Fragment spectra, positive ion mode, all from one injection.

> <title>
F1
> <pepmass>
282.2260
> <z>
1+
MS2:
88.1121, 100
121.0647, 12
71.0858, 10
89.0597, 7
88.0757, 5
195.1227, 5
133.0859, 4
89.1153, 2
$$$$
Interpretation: By mass alone: 88.1121 C5H14N+, 71.0858 C5H11+. Observed at 0.5 min.

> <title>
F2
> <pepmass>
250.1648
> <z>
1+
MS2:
232.1543, 100 "C11H22NO4+ loss of H2O"
232.9282, 20
84.9598, 16
226.9543, 15
250.1651, 14 "C11H24NO5+ (precursor)"
176.0919, 11 "C7H14NO4+ loss of C4H10O"
203.9383, 11
208.9426, 10
214.1437, 10 "C11H20NO3+ loss of 2 H2O"
222.0441, 8
204.9334, 7
56.9652, 6
233.1577, 6
166.1229, 6 "C10H16NO+ loss of CH8O4"
100.1121, 5 "C6H14N+ loss of C5H10O5"
176.9382, 5
158.9270, 5
103.0391, 5 "C4H7O3+ loss of C7H17NO2"
$$$$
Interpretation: Likely formula C11H23NO5 ([M+H]+, ion C11H24NO5+). Observed at 0.6 min.
Candidates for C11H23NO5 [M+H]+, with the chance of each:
14% 1-butyl-2,6-bis(hydroxymethyl)piperidine-3,4,5-triol, CCCCN1C(CO)C(O)C(O)C(O)C1CO
86% none of these

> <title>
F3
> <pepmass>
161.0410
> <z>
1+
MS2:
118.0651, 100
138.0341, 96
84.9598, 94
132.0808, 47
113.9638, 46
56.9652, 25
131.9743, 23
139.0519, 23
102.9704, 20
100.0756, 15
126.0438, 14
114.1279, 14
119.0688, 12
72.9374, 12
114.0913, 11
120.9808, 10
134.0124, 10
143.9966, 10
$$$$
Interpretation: Unknown. Observed at 2.7 min.

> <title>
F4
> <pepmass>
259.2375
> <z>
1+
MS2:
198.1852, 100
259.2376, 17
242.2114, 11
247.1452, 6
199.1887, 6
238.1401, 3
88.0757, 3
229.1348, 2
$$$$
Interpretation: Losses from the precursor: NH3 to 242.2114. Candidate ion formulas, none certain: C14H31N2O2+ (42% of fragment height). The first would be C14H30N2O2 as [M+H]+. Under C14H31N2O2+: fragments: 242.2114 C14H28NO2+, 198.1852 C12H24NO+. Observed at 4.5 min.

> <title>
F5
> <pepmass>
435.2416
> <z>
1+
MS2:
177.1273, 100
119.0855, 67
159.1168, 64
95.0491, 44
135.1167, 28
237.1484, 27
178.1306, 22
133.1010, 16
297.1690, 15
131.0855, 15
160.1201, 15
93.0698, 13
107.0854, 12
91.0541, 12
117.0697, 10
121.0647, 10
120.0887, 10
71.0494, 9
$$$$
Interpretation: By mass alone: 159.1168 C12H15+, 135.1167 C10H15+, 131.0855 C10H11+, 121.0647 C8H9O+, 119.0855 C9H11+, 117.0697 C9H9+, 107.0854 C8H11+, 95.0491 C6H7O+, 93.0698 C7H9+, 91.0541 C7H7+, 71.0494 C4H7O+. Candidate ion formulas, none certain: C22H35N4O3S+ (93% of fragment height). Observed at 4.8 min.

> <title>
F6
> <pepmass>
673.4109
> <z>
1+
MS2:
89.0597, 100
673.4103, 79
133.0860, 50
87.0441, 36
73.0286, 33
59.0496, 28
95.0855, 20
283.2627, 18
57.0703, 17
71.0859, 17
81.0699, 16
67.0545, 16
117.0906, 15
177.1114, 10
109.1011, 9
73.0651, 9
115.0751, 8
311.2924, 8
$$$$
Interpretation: By mass alone: 117.0906 C6H13O2+, 115.0751 C6H11O2+, 109.1011 C8H13+, 95.0855 C7H11+, 89.0597 C4H9O2+, 87.0441 C4H7O2+, 81.0699 C6H9+, 73.0651 C4H9O+, 73.0286 C3H5O2+, 71.0859 C5H11+, 67.0545 C5H7+, 59.0496 C3H7O+, 57.0703 C4H9+. Commonly read as 89.0597 (polyethylene glycol unit), though other structures fit. Observed at 8.2 min.

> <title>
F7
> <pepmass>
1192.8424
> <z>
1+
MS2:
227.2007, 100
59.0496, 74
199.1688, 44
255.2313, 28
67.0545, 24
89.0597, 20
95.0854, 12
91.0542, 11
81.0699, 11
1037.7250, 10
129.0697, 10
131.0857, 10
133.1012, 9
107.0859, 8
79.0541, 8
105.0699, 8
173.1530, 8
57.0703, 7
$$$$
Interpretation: By mass alone: 131.0857 C10H11+, 129.0697 C10H9+, 107.0859 C8H11+, 105.0699 C8H9+, 95.0854 C7H11+, 91.0542 C7H7+, 89.0597 C4H9O2+, 81.0699 C6H9+, 79.0541 C6H7+, 67.0545 C5H7+, 59.0496 C3H7O+, 57.0703 C4H9+. Commonly read as 89.0597 (polyethylene glycol unit), though other structures fit. Observed at 9.0 min.

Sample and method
Organism or sample type: Homo sapiens
MS platform: Q Exactive
Study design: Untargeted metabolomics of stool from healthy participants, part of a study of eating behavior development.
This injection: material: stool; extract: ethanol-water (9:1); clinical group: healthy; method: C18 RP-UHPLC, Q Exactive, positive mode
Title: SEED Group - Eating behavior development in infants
